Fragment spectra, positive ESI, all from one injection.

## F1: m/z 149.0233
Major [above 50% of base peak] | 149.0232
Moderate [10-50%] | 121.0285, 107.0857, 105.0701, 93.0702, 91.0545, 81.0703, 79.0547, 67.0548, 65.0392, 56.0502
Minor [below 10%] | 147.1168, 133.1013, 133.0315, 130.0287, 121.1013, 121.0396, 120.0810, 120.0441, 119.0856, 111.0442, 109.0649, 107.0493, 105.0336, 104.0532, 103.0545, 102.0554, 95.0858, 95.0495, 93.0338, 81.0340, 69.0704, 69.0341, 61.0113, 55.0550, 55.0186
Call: Mass differences fit CO to 121.0285, CO2 to 105.0336. Small ions: 102.0554 C4H8NO2+, 93.0338 C6H5O+, 81.0340 C5H5O+, 69.0341 C4H5O+, 65.0392 C5H5+, 55.0186 C3H3O+. No confident formula. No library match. Elutes at 0.1 min.

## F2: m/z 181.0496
Major [above 50% of base peak] | 181.0493 [precursor], 152.0705, 108.0446, 95.0858, 93.0702 [C7H9+], 81.0703 [C6H9+], 79.0547 [C6H7+], 67.0548 [C5H7+]
Moderate [10-50%] | 163.0387 [C9H7O3+], 154.0861, 153.0546 [C8H9O3+], 136.0754, 135.1167, 135.0441 [C8H7O2+], 134.0600, 125.0598 [C7H9O2+], 121.1012, 119.0856, 111.0441 [C6H7O2+], 109.1014, 109.0650 [C7H9O+], 107.0857, 107.0493 [C7H7O+], 106.0654, 105.0701, 97.0651 [C6H9O+], 95.0495 [C6H7O+], 91.0546 [C7H7+], 83.0496 [C5H7O+], 81.0340 [C5H5O+], 80.0499, 69.0704, 69.0341 [C4H5O+], 57.0706, 55.0549, 55.0185 [C3H3O+]
Call: Ion formula probably C9H9O4+. The call may need more than this one scan. Estimated probability 0.65. Elutes at 0.1 min.

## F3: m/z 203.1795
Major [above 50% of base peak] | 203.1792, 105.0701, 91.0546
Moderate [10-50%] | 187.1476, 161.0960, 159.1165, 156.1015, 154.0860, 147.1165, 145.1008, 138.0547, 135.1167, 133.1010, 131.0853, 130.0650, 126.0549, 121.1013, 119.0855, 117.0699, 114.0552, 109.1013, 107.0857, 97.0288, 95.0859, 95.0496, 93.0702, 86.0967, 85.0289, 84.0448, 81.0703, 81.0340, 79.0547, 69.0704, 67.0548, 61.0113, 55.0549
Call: Mass differences fit C4H8 to 147.1165, C5H8 to 135.1167. Small ions: 159.1165 C12H15+, 147.1165 C11H15+, 145.1008 C11H13+, 135.1167 C10H15+, 133.1010 C10H13+, 131.0853 C10H11+, 121.1013 C9H13+, 119.0855 C9H11+, 117.0699 C9H9+, 109.1013 C8H13+, 107.0857 C8H11+, 105.0701 C8H9+, 95.0859 C7H11+, 93.0702 C7H9+, 91.0546 C7H7+, 81.0703 C6H9+, 79.0547 C6H7+, 69.0704 C5H9+, 67.0548 C5H7+, 55.0549 C4H7+. No confident formula. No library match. Elutes at 0.1 min.

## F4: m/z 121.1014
Major [above 50% of base peak] | 103.0545, 95.0494, 93.0702 [C7H9+], 81.0703 [C6H9+], 79.0547 [C6H7+]
Moderate [10-50%] | 121.1012 [precursor], 105.0701 [C8H9+], 96.0448, 91.0545 [C7H7+], 80.0499, 74.0605, 67.0548 [C5H7+], 56.0502, 55.0550 [C4H7+]
Minor [below 10%] | 106.0288, 105.0444, 104.0576, 102.0551, 95.0858 [C7H11+], 94.0735, 92.0579, 65.0391 [C5H5+], 53.0393 [C4H5+]
Call: The ion is C9H13+. Estimated probability 1.00. Elutes at 0.2 min.

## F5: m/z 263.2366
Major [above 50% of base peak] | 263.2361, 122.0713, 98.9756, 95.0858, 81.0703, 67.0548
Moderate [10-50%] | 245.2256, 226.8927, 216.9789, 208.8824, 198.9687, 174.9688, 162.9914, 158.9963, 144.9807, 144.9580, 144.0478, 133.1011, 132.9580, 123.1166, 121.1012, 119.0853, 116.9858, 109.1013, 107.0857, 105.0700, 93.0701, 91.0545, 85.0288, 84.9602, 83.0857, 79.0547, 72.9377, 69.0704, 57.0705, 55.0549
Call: The ion is C18H31O+. Elutes at 0.2 min.

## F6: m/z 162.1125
Major [above 50% of base peak] | 162.1123 [precursor], 118.0652
Moderate [10-50%] | 158.9962, 132.0809, 128.9507, 122.0192, 120.1019 [C5H14NO2+], 119.0856, 119.0684, 117.0695, 117.0549 [C5H9O3+], 116.9720, 116.0706 [C5H10NO2+], 114.9563, 107.0492, 105.0701, 103.0392 [C4H7O3+], 102.0917 [C5H12NO+], 99.0444 [C5H7O2+], 98.0603 [C5H8NO+], 97.0286, 93.0702, 91.0545 [C7H7+], 85.0288 [C4H5O2+], 84.9601, 84.0447 [C4H6NO+], 79.0547 [C6H7+], 74.0605 [C3H8NO+], 73.0289 [C3H5O2+], 71.0498 [C4H7O+], 69.0704 [C5H9+], 69.0340 [C4H5O+], 61.0290 [C2H5O2+], 60.0814 [C3H10N+], 57.0342 [C3H5O+], 56.9654
Call: Ion formula probably C7H16NO3+. Estimated probability 0.82. Elutes at 0.3 min.

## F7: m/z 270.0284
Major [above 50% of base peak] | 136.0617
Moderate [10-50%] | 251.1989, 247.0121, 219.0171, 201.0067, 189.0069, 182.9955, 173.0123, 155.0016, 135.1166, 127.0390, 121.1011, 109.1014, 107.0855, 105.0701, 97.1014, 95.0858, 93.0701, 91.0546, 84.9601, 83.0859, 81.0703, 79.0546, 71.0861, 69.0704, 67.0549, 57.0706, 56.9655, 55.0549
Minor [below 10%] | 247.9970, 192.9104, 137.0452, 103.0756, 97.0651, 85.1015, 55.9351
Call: Small ions: 103.0756 C5H11O2+, 93.0701 C7H9+, 91.0546 C7H7+, 79.0546 C6H7+, 69.0704 C5H9+, 67.0549 C5H7+, 57.0706 C4H9+, 55.0549 C4H7+. No confident formula. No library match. Elutes at 0.3 min.

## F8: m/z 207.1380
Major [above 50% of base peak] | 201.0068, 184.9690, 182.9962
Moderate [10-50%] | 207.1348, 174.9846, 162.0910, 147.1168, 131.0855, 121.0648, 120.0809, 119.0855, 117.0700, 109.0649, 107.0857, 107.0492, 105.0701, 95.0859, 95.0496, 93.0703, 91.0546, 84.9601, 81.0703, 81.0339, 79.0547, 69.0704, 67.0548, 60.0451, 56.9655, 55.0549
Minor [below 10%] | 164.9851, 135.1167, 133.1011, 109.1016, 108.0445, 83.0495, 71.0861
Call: Mass differences fit C2H4O2 to 147.1168. Small ions: 147.1168 C11H15+, 135.1167 C10H15+, 133.1011 C10H13+, 131.0855 C10H11+, 119.0855 C9H11+, 117.0700 C9H9+, 109.1016 C8H13+, 107.0857 C8H11+, 105.0701 C8H9+, 95.0859 C7H11+, 95.0496 C6H7O+, 93.0703 C7H9+, 91.0546 C7H7+, 83.0495 C5H7O+, 81.0703 C6H9+, 81.0339 C5H5O+, 79.0547 C6H7+, 71.0861 C5H11+, 69.0704 C5H9+, 67.0548 C5H7+, 55.0549 C4H7+. No confident formula. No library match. Elutes at 0.3 min.

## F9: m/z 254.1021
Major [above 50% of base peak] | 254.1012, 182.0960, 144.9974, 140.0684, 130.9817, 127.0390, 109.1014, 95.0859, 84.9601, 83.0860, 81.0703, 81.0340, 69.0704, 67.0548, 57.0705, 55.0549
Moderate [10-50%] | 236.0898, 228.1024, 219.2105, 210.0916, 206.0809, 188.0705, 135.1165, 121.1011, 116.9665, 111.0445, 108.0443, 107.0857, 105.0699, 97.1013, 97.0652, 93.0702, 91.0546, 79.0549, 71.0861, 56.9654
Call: Mass differences fit C6H10O4 to 108.0443. Formula candidates: C12H16NO5+ (68% of fragment height). Top candidate: [M+H]+ of C12H15NO5. Assuming C12H16NO5+: assigned ions: 206.0809 C11H12NO3+, 188.0705 C11H10NO2+, 135.1165 C10H15+, 127.0390 C6H7O3+, 121.1011 C9H13+, 111.0445 C6H7O2+, 109.1014 C8H13+, 108.0443 C6H6NO+, 107.0857 C8H11+, 105.0699 C8H9+, 97.1013 C7H13+, 97.0652 C6H9O+, 95.0859 C7H11+, 93.0702 C7H9+, 91.0546 C7H7+, 83.0860 C6H11+, 81.0703 C6H9+, 81.0340 C5H5O+, 79.0549 C6H7+, 71.0861 C5H11+, 69.0704 C5H9+, 67.0548 C5H7+, 57.0705 C4H9+, 55.0549 C4H7+. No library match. Elutes at 0.3 min.

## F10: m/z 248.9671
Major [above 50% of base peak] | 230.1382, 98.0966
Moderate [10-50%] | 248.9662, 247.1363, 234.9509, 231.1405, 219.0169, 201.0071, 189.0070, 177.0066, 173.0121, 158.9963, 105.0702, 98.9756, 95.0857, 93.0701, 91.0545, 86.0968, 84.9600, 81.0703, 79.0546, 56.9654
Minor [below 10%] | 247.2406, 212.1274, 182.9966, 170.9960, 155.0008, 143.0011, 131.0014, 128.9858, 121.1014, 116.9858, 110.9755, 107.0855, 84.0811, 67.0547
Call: No confident formula. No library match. Elutes at 0.4 min.

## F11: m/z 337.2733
Major [above 50% of base peak] | 337.2733 [precursor], 95.0857 [C7H11+], 81.0703 [C6H9+], 69.0704 [C5H9+], 67.0548 [C5H7+], 55.0550 [C4H7+]
Moderate [10-50%] | 135.1173 [C10H15+], 133.1011 [C10H13+], 121.1007 [C9H13+], 109.1012 [C8H13+], 107.0855 [C8H11+], 105.0704 [C8H9+], 97.1014 [C7H13+], 93.0701 [C7H9+], 91.0543 [C7H7+], 84.9600, 83.0858 [C6H11+], 79.0546 [C6H7+], 57.0705 [C4H9+], 57.0341 [C3H5O+]
Minor [below 10%] | 335.6997, 320.8985, 224.9872, 223.0771, 177.0078, 158.9949, 149.1326 [C11H17+], 131.0013, 130.8516, 111.0810 [C7H11O+], 97.0652 [C6H9O+], 97.0038, 85.1019 [C6H13+], 85.0652 [C5H9O+], 71.0861 [C5H11+], 70.9583
Call: Tentatively the lipid MG 18:2 (C21H38O4, [M+H-H2O]+). Estimated probability 0.69. Elutes at 0.4 min.

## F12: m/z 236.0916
Major [above 50% of base peak] | 216.1228, 193.9299, 192.0656 [C10H10NO3+], 84.0812 [C5H10N+]
Moderate [10-50%] | 236.0903 [precursor], 234.1316, 213.9403, 211.9402, 188.9244, 179.1061, 177.0069, 172.9528, 170.9134, 149.0126, 131.0852 [C10H11+], 121.1013 [C9H13+], 121.0648 [C8H9O+], 120.0807 [C8H10N+], 119.0856 [C9H11+], 109.1013, 107.0857 [C8H11+], 105.0700 [C8H9+], 95.0858 [C7H11+], 95.0494 [C6H7O+], 93.0703 [C7H9+], 91.0545 [C7H7+], 84.9601, 83.0859 [C6H11+], 81.0704 [C6H9+], 81.0340 [C5H5O+], 79.0547 [C6H7+], 69.0705 [C5H9+], 67.0549 [C5H7+], 57.0705 [C4H9+], 56.9655, 55.0550 [C4H7+]
Call: Ion formula probably C12H14NO4+. This ion alone may not settle the call. Estimated probability 0.80. Elutes at 0.4 min.

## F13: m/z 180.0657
Major [above 50% of base peak] | 159.0128, 108.0446 [C6H6NO+]
Moderate [10-50%] | 180.0646 [precursor], 178.0858, 163.0387 [C9H7O3+], 162.0910, 158.0168, 157.0175, 154.0860, 153.0544 [C8H9O3+], 152.0704 [C8H10NO2+], 144.9972, 139.0390 [C7H7O3+], 135.0440 [C8H7O2+], 134.0598 [C8H8NO+], 130.9818, 125.0597 [C7H9O2+], 116.9663, 111.9685, 111.0442 [C6H7O2+], 107.0493 [C7H7O+], 106.0653 [C7H8N+], 97.0651 [C6H9O+], 95.0494 [C6H7O+], 93.0702 [C7H9+], 91.0546 [C7H7+], 85.0288 [C4H5O2+], 83.0495 [C5H7O+], 81.0703 [C6H9+], 80.9455, 80.0499 [C5H6N+], 79.0547 [C6H7+], 69.0340 [C4H5O+], 67.0548 [C5H7+], 56.9655, 55.0185 [C3H3O+]
Call: Ion formula probably C9H10NO3+. This scan alone may not settle the call. Estimated probability 0.87. Elutes at 0.4 min.
Candidates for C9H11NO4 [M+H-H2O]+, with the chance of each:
  dopa, NC(Cc1ccc(O)c(O)c1)C(=O)O (12%)
  something else (88%)

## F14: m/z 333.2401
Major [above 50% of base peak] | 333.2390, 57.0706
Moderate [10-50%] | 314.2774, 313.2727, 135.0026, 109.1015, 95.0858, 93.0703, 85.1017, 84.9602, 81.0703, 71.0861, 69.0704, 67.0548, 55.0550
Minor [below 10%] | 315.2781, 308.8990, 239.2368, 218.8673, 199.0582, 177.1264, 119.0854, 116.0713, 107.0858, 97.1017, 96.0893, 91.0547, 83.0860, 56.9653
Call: Small ions: 119.0854 C9H11+, 116.0713 C5H10NO2+, 109.1015 C8H13+, 107.0858 C8H11+, 97.1017 C7H13+, 95.0858 C7H11+, 93.0703 C7H9+, 91.0547 C7H7+, 85.1017 C6H13+, 83.0860 C6H11+, 81.0703 C6H9+, 71.0861 C5H11+, 69.0704 C5H9+, 67.0548 C5H7+, 57.0706 C4H9+, 55.0550 C4H7+. Formula candidates: C19H34NaO3+ (71% of fragment height). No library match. Elutes at 0.4 min.

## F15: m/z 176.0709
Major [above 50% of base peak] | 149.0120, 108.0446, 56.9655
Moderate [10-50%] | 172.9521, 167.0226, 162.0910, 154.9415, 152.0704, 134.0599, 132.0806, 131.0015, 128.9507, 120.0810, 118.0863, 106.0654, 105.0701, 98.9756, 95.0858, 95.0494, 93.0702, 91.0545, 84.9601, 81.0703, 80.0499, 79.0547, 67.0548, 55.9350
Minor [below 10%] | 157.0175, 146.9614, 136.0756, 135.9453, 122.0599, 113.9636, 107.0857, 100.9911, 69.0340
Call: Ion formula probably C10H10NO2+. This ion alone may not settle the call. Much of the strong signal is not assigned to this ion. Elutes at 0.5 min.

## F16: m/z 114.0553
Major [above 50% of base peak] | 70.0657 [C4H8N+], 70.0293 [C3H4NO+]
Moderate [10-50%] | 114.0551 [precursor], 96.0083, 90.9480, 87.0444 [C4H7O2+], 72.9376, 69.0705, 69.0340 [C4H5O+], 68.0500 [C4H6N+], 59.0498 [C3H7O+]
Minor [below 10%] | 112.0757, 95.0245, 86.0717, 86.0603 [C4H8NO+]
Call: C5H8NO2+; most likely C5H7NO2 as [M+H]+. No structure assigned. Estimated probability 0.84. Elutes at 0.7 min.

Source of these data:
Acquired on: Q Exactive Plus
Sample: method: C8 column, positive mode, Q Exactive Plus; run type: blank
Project: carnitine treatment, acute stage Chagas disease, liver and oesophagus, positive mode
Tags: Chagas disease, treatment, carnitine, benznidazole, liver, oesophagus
